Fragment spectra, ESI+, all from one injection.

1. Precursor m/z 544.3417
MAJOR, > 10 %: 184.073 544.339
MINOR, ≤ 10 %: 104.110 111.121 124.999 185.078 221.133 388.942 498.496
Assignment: Ion C28H51NO7P+, likely [M+H]+ of C28H50NO7P; structure open. Eluted at 8.2 min.
Annotated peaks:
  124.999 C2H6O4P+
  184.073 C5H15NO4P+
  544.339 C28H51NO7P+ (precursor)

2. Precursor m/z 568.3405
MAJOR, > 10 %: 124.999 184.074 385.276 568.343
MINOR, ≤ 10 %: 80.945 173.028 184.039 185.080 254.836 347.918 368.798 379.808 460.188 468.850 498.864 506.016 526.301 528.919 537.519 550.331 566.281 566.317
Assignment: Probably LPC 22:6, C30H50NO7P, as [M+H]+. Eluted at 8.2 min.
Annotated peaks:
  124.999 C2H6O4P+
  184.039 C11H6NO2+
  550.331 C30H49NO6P+ (H2O lost)
  568.343 C30H51NO7P+ (precursor)

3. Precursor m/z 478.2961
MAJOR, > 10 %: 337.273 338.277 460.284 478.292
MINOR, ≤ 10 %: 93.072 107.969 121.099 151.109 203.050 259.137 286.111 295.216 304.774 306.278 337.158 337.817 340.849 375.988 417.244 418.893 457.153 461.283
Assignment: Tentatively the lipid LPE 18:2 (C23H44NO7P, [M+H]+). A better scan would help confirm this. Eluted at 8.2 min.
Annotated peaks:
  306.278 C20H36NO+
  337.273 C21H37O3+
  460.284 C23H43NO6P+ (H2O lost)
  478.292 C23H45NO7P+ (precursor)

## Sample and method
Acquired on: maXis
Run type: pooled QC
Dataset: CalTech murine model autism study
Keywords: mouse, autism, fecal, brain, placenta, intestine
